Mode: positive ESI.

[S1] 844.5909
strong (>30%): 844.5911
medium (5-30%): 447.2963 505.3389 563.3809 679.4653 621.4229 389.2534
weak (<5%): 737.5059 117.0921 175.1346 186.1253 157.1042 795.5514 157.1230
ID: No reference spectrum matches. Formula: undetermined. tR 605 s.

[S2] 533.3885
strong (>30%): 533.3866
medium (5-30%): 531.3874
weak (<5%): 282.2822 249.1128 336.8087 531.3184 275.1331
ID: Tentative composition C30H54NaO6+. This ion alone may not settle the call. tR 571 s.

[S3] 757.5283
strong (>30%): 757.5290 [C42H75N2NaO6P+ precursor]
medium (5-30%): 447.2982
weak (<5%): 505.3388 389.2562 117.0925 [C6H13O2+] 563.3818 621.4253 679.4691 175.1344 [C9H19O3+] 186.1259 [C11H17NNa+] 184.0746 157.1048 737.5098 331.2136
ID: Tentative composition C42H75N2NaO6P+. This ion alone may not settle the call. tR 568 s.

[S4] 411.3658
strong (>30%): 411.3652 [C29H47O+ precursor]
medium (5-30%): 81.0714 [C6H9+] 119.0877 [C9H11+] 145.1010 [C11H13+] 147.1200 157.1030 [C12H13+]
ID: Ion formula C29H47O+; adduct and structure open. This scan alone may not settle the call. tR 611 s.
Chance of each structure for C29H46O [M+H]+: CC(=CCC(C)C1CC1C)C1CCC2C3CC=C4CC(O)CCC4(C)C3CCC12C (0.05); C=C(C(C)C)C1CC1C(C)C1CCC2C3CC=C4CC(O)CCC4(C)C3CCC12C (0.04); 22-Dehydroclerosterol, C=C(C)C(C=CC(C)C1CCC2C3CC=C4CC(O)CCC4(C)C3CCC12C)CC (0.04); CC(C)=C1C(C)C1CC(C)C1CCC2C3CC=C4CC(O)CCC4(C)C3CCC12C (0.03); not listed (0.84)

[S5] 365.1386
strong (>30%): 365.1394 [C20H22NaO5+ precursor]
medium (5-30%): 105.0343 [C7H5O+] 243.1013
ID: Tentative composition C20H22NaO5+. This scan alone may not settle the call. tR 594 s.

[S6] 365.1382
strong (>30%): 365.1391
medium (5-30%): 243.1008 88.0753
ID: Tentative composition C20H22NaO5+. This scan alone may not settle the call. tR 623 s.

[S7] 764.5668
strong (>30%): 175.1356 [C9H19O3+] 117.0920 [C6H13O2+] 108.0878 115.0768 [C6H11O2+] 99.0816 [C6H11O+] 157.1249 [C9H17O2+] 137.1101 87.0460 [C4H7O2+] 233.1769 [C12H25O4+]
medium (5-30%): 184.0758 309.2305 166.1335 337.1089 159.1400 [C9H19O2+]
ID: A weak lead: PC O-36:6, C44H78NO7P, [M+H]+. This scan alone may not settle the call. tR 579 s.

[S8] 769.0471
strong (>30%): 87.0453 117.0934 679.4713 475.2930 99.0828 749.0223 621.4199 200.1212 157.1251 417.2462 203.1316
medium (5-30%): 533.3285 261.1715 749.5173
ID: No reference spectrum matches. Formula: undetermined. Small ions: 157.1251 C9H17O2+, 117.0934 C6H13O2+, 99.0828 C6H11O+, 87.0453 C4H7O2+. tR 586 s.

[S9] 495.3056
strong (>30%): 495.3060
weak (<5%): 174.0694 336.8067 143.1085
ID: Ion formula C29H45NaO3P+; adduct and structure open. This ion alone may not settle the call. tR 559 s.

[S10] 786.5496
strong (>30%): 786.5502 [C44H78NNaO7P+ precursor]
medium (5-30%): 184.0749 117.0928 [C6H13O2+] 505.3400
weak (<5%): 389.2539 447.2972 563.3837 621.4258 679.4667 175.1348 [C9H19O3+] 186.1250 [C11H17NNa+] 737.5114 157.1050 233.1770 [C12H25O4+]
ID: Tentative composition C44H78NNaO7P+. This ion alone may not settle the call. tR 578 s.

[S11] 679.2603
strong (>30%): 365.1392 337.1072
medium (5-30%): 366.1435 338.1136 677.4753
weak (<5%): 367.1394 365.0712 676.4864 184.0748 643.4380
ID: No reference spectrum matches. Formula candidates: C33H43O15+ 0.38. tR 583 s.

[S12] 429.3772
strong (>30%): 429.3774 [C29H49O2+ precursor]
medium (5-30%): 411.3670 [C29H47O+ (loss of H2O)] 175.1136 [C12H15O+] 95.0868 [C7H11+] 393.3560 [C29H45+ (loss of 2 H2O)] 159.1185 [C12H15+] 157.1029 [C12H13+] 412.3691 109.1027 [C8H13+] 81.0718 [C6H9+] 135.1180 [C10H15+] 145.1027 [C11H13+] 147.1184 [C11H15+] 133.1027 [C10H13+]
ID: [M+H]+ of C29H48O2; a weak lead is CCC(CCC(C)C1CCC2C3C(=O)C=C4CC(O)CCC4(C)C3CCC12C)C(C)C or something close to it. Class: Steroids and steroid derivatives. tR 566 s.
Chance of each structure for C29H48O2 [M+H]+: CCC(CCC(C)C1CCC2C3C(=O)C=C4CC(O)CCC4(C)C3CCC12C)C(C)C (0.24); 6alpha-hydroxystigmast-4-en-3-one, CCC(CCC(C)C1CCC2C3CC(O)C4=CC(=O)CCC4(C)C3CCC12C)C(C)C (0.10); CCC(CCC(C)C1CCC2C3C(C=O)=C4CC(O)CCC4(C)C3CCC12C)C(C)C (0.05); not listed (0.61)

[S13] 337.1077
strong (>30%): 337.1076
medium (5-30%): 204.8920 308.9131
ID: Tentative composition C18H18NaO5+. This scan alone may not settle the call. tR 581 s.

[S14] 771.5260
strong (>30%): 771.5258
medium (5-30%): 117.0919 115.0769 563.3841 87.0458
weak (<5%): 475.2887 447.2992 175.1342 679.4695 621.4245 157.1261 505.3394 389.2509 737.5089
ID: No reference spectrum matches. Formula: undetermined. Small ions: 87.0458 C4H7O2+. tR 586 s.

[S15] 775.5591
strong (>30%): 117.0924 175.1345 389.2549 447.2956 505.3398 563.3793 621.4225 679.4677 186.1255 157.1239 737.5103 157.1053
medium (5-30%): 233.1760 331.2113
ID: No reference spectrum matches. Formula: undetermined. tR 578 s.

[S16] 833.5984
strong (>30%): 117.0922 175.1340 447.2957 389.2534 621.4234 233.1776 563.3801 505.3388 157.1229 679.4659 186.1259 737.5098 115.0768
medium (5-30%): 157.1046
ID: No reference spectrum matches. Formula: undetermined. tR 601 s.

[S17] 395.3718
strong (>30%): 145.1032 [C11H13+] 159.1186 [C12H15+] 395.3719 [C29H47+ precursor] 147.1185 [C11H15+] 133.1030 [C10H13+] 173.1339 [C13H17+]
medium (5-30%): 95.0876 [C7H11+] 131.0868 [C10H11+] 157.1033 [C12H13+] 105.0713 [C8H9+] 109.1030 [C8H13+] 81.0720 [C6H9+] 199.1502 [C15H19+ (loss of C14H28)] 161.1334 [C12H17+]
ID: Tentative composition C29H47+. This scan alone may not settle the call. tR 555 s.
Chance of each structure: Ikshusterol, CCC(CCC(C)C1CCC2C3C(O)C=C4CC(O)CCC4(C)C3CCC12C)C(C)C as [M+H-2H2O]+ (0.15); Stigmast-4-ene-3,6-diol, CCC(CCC(C)C1CCC2C3CC(O)C4=CC(O)CCC4(C)C3CCC12C)C(C)C as [M+H-2H2O]+ (0.04); CCC(CCC(C)C1CCC2C3C=CC4=CC=CCC4(C)C3CCC12C)C(C)C as [M+H]+ (0.03); not listed (0.78)

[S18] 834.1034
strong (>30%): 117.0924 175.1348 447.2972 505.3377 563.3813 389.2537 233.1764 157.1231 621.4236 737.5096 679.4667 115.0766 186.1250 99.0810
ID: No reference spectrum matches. Formula: undetermined. tR 603 s.

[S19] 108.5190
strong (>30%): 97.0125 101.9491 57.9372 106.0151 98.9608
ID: Reads as inorganic or metal-containing ion. This scan alone may not settle the call. tR 629 s.

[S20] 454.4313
strong (>30%): 270.3194 [C18H40N+ (loss of C10H16O3)] 184.1363 [C10H18NO2+] 138.1292 [C9H16N+] 166.1246 [C10H16NO+]
medium (5-30%): 436.4229 408.4240 [C27H54NO+ (loss of CH2O2)] 271.3211 268.3050 121.1039 409.4313 93.0707 [C7H9+] 437.4211 149.0608 85.1027 [C6H13+]
ID: [M+H]+ of C28H55NO3; a weak lead is 10-(octadecylamino)-10-oxodecanoic acid, CCCCCCCCCCCCCCCCCCNC(=O)CCCCCCCCC(=O)O or something close to it. Class: Fatty Acyls. This scan alone may not settle the call. tR 554 s.
Chance of each structure for C28H55NO3 [M+H]+: 10-(octadecylamino)-10-oxodecanoic acid, CCCCCCCCCCCCCCCCCCNC(=O)CCCCCCCCC(=O)O (0.53); not listed (0.47)

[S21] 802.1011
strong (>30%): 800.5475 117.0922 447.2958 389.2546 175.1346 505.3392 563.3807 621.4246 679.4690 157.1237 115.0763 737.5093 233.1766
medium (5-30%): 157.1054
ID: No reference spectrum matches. Formula: undetermined. tR 595 s.

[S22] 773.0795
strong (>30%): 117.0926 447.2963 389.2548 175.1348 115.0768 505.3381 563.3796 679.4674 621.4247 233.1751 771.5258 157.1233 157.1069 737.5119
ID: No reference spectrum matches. Formula: undetermined. tR 582 s.

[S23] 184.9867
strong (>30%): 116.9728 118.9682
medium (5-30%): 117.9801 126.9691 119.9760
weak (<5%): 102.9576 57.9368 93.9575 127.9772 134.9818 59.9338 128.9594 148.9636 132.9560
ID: Reads as inorganic or metal-containing ion. tR 622 s.

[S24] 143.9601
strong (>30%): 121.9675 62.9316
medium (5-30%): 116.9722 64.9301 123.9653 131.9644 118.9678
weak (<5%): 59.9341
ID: Reads as inorganic or metal-containing ion. tR 643 s.

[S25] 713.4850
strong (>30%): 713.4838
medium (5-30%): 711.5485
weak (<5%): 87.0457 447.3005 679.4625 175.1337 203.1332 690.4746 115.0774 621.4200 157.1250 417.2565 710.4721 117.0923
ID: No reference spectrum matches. Formula: undetermined. Small ions: 157.1250 C9H17O2+, 87.0457 C4H7O2+. tR 563 s.

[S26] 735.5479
strong (>30%): 117.0923 [C6H13O2+] 108.0873 175.1348 157.1243 [C9H17O2+] 87.0463 [C4H7O2+] 233.1769 115.0774 [C6H11O2+] 137.1090 99.0819 [C6H11O+]
medium (5-30%): 291.2186 184.0750 166.1299 367.2715 [C17H40N2O4P+] 309.2319
ID: Tentative composition C42H76N2O6P+. This scan alone may not settle the call. tR 569 s.

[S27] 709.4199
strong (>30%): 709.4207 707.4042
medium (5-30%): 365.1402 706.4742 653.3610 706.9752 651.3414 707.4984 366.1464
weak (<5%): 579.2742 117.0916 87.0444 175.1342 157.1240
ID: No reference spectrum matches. Formula: undetermined. Mass differences fit C4H8 to 653.3610. Small ions: 87.0444 C4H7O2+. tR 561 s.

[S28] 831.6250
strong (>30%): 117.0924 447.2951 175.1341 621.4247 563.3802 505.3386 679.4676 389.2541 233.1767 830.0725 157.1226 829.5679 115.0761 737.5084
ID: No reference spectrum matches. Formula: undetermined. tR 605 s.

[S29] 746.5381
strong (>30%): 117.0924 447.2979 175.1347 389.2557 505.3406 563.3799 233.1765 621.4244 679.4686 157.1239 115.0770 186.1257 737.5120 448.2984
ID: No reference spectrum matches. Formula candidates: C40H76NO11+ 0.10. tR 567 s.

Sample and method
Organism: Homo sapiens
Acquired on: maXis
Preparation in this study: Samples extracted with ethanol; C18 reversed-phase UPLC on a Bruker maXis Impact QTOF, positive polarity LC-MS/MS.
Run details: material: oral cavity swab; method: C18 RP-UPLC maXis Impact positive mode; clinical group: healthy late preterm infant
